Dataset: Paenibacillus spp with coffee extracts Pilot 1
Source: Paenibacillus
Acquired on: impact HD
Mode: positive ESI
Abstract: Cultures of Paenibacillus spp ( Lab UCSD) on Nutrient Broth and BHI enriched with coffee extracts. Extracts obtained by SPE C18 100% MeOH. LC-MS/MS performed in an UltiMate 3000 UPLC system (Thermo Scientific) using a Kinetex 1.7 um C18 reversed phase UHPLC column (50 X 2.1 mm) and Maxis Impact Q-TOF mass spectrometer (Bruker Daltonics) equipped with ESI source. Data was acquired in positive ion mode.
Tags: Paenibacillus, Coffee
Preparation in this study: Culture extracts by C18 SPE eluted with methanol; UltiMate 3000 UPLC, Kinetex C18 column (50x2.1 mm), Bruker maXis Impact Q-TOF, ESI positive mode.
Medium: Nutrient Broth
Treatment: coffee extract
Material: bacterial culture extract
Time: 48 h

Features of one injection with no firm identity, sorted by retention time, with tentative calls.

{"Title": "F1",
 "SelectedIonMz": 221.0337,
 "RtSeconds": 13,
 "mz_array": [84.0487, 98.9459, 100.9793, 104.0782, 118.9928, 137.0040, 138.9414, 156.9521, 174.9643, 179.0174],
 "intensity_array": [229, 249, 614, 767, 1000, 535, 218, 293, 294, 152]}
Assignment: Reads as inorganic or metal-containing ion. A better scan would help confirm this. Estimated probability 0.76.

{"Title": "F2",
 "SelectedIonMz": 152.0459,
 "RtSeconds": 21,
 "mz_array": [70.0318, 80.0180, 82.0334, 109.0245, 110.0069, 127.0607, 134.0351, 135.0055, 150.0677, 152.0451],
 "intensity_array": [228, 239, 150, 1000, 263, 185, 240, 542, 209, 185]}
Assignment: Tentative composition C6H6N3O2+. This spectrum alone may not be enough to confirm it. Some main peaks are unassigned, so the spectrum may be mixed.

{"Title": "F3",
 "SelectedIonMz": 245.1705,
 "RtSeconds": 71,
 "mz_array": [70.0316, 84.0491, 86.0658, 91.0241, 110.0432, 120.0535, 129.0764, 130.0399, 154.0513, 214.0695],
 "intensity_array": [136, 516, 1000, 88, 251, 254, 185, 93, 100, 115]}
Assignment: Not annotated.

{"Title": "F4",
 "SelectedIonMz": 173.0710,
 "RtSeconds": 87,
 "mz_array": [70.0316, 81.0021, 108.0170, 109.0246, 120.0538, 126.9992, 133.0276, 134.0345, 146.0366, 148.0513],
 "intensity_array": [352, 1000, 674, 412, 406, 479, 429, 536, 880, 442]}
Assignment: No annotation.

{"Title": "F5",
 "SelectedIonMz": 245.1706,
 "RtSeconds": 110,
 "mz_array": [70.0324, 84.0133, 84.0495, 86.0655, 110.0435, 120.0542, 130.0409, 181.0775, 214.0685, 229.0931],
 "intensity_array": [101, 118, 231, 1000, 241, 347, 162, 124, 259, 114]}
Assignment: Not annotated.

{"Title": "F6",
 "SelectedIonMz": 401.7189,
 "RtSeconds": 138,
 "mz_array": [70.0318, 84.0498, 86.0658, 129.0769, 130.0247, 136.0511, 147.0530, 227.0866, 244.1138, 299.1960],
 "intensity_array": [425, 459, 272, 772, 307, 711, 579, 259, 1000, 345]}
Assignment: No confident match or formula.

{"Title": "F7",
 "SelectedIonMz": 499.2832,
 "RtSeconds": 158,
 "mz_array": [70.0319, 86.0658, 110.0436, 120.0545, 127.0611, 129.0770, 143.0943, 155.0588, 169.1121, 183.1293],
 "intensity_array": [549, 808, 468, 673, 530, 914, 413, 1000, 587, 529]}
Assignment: Unassigned.

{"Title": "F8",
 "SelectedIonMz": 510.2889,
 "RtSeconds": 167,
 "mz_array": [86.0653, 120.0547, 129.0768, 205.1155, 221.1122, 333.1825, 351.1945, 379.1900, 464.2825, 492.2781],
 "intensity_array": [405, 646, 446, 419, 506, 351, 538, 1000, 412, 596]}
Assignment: Losses from the precursor: H2O to 492.2781, CH2O2 to 464.2825.
